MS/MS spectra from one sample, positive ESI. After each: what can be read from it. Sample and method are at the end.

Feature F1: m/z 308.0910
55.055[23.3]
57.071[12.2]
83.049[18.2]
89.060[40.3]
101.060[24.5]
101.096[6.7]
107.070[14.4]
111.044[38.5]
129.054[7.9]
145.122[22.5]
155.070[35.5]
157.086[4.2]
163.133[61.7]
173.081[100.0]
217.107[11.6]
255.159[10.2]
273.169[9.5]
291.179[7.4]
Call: Small ions: 107.070 C4H11O3+, 89.060 C4H9O2+, 57.071 C4H9+, 55.055 C4H7+. Ranked ion formulas (unconfirmed): C10H18N3O6S+ 0.21. Elutes at 295 s.

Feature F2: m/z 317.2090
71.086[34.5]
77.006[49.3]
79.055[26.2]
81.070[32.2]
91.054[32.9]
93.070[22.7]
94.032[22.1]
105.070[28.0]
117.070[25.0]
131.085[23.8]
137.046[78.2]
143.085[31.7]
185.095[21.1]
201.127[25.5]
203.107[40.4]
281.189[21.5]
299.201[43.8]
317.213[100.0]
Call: Precursor loses 2 H2O to 281.189. Composition C20H29O3+; not identified further. (p = 1.00). Elutes at 296 s.

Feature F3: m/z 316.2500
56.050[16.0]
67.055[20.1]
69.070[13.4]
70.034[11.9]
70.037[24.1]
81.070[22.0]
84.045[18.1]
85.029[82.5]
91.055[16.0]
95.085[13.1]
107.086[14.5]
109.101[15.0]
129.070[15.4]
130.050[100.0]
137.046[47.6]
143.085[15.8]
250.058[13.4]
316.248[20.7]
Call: Peaks explained: 130.050 C5H8NO3+, 91.055 C7H7+, 85.029 C4H5O2+, 84.045 C4H6NO+, 81.070 C6H9+, 67.055 C5H7+. Ion formula probably C17H34NO4+. (p = 0.70). Elutes at 296 s.

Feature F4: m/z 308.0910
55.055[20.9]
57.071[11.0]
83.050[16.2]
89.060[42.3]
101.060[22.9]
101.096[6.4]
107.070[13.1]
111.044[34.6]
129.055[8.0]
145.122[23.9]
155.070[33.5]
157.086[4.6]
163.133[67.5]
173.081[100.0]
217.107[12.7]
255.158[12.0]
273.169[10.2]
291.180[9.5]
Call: Small ions: 107.070 C4H11O3+, 89.060 C4H9O2+, 57.071 C4H9+, 55.055 C4H7+. Ranked ion formulas (unconfirmed): C10H18N3O6S+ 0.15. Elutes at 297 s.

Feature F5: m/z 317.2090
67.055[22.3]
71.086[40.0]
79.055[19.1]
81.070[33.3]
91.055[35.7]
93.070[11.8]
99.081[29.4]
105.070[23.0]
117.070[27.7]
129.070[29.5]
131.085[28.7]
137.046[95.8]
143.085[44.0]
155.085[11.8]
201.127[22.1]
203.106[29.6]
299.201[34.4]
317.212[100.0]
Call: Precursor loses H2O to 299.201. Composition C20H29O3+; not identified further. (p = 1.00). Elutes at 297 s.

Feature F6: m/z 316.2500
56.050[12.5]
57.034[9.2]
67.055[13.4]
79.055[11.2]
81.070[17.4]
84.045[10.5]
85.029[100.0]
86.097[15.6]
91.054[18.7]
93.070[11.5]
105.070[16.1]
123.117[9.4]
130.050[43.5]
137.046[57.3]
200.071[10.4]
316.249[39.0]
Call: Fragment formulas: 130.050 C5H8NO3+, 91.054 C7H7+, 85.029 C4H5O2+, 81.070 C6H9+. Ion formula probably C17H34NO4+. (p = 0.70). Elutes at 297 s.

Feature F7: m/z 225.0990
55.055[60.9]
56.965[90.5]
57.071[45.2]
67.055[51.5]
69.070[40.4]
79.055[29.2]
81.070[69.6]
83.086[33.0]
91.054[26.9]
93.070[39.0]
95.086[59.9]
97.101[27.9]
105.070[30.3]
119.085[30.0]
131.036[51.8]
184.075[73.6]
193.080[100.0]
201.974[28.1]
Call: Small ions: 95.086 C7H11+, 81.070 C6H9+, 67.055 C5H7+, 57.071 C4H9+, 55.055 C4H7+. Elutes at 298 s.

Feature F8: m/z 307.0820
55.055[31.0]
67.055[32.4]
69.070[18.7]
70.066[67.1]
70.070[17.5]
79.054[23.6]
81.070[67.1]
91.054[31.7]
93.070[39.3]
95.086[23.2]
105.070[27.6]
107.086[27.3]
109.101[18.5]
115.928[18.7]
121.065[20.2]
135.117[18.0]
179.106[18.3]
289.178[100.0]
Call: Ion formula probably C16H11N4O3+. This spectrum alone may not be enough to confirm it. Elutes at 298 s.

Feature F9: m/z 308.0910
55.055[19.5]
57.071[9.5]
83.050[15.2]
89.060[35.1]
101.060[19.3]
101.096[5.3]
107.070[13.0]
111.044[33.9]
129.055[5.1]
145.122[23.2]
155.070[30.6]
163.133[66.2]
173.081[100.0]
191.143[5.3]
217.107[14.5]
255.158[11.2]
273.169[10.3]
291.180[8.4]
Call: Small ions: 107.070 C4H11O3+, 89.060 C4H9O2+, 57.071 C4H9+, 55.055 C4H7+. Ranked ion formulas (unconfirmed): C10H18N3O6S+ 0.19. Elutes at 298 s.

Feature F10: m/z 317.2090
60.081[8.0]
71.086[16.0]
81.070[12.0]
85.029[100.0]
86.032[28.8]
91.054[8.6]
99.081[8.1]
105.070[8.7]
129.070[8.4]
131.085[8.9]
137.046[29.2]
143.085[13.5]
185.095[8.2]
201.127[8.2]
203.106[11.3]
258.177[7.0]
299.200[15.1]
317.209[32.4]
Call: Precursor loses H2O to 299.200. Main product ions: 299.200 C20H27O2+, 203.106 C13H15O2+, 143.085 C11H11+, 85.029 C4H5O2+, 81.070 C6H9+, 71.086 C5H11+. Ion C20H29O3+, likely [M+H]+ of C20H28O3; structure open. (p = 0.77). Elutes at 299 s.

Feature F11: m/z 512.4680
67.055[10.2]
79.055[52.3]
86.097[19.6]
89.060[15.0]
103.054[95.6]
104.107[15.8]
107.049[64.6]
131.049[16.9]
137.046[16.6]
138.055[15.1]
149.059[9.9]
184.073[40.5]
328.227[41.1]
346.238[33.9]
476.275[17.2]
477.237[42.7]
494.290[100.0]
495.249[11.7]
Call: Small ions: 104.107 C5H14NO+, 103.054 C8H7+, 89.060 C4H9O2+, 86.097 C5H12N+, 79.055 C6H7+. Elutes at 299 s.

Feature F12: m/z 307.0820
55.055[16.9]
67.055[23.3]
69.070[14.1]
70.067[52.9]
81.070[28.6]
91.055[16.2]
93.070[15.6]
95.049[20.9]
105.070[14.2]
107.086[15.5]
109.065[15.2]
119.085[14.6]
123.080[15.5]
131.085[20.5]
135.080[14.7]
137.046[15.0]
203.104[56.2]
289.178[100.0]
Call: Ion formula probably C16H11N4O3+. This spectrum alone may not be enough to confirm it. Elutes at 300 s.

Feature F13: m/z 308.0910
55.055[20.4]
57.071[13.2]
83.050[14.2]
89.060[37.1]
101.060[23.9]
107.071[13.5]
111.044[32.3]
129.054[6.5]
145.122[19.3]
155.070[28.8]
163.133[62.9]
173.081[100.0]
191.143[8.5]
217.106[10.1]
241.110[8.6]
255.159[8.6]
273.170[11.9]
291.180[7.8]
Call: Small ions: 107.071 C4H11O3+, 89.060 C4H9O2+, 57.071 C4H9+, 55.055 C4H7+. Ranked ion formulas (unconfirmed): C10H18N3O6S+ 0.12. Elutes at 300 s.

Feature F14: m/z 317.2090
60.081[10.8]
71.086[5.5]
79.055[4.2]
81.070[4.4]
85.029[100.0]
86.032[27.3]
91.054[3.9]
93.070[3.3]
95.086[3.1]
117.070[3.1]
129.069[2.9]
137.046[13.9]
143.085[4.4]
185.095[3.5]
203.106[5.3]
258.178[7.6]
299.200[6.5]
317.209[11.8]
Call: Ion C20H29O3+, likely [M+H]+ of C20H28O3; structure open. (p = 0.77). Elutes at 300 s.

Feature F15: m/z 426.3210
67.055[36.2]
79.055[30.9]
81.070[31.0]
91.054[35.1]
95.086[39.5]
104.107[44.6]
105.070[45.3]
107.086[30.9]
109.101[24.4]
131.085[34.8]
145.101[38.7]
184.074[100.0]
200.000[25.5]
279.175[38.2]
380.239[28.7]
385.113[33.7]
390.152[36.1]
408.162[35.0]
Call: Small ions: 145.101 C11H13+, 104.107 C5H14NO+, 95.086 C7H11+, 91.054 C7H7+, 67.055 C5H7+. Elutes at 300 s.

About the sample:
Sample origin: Papio
MS platform: Q Exactive
Preparation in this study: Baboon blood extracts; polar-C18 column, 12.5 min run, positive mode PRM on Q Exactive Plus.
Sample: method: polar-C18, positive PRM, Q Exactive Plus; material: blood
Title: Massive UTEP BB Pos PRM 04192019
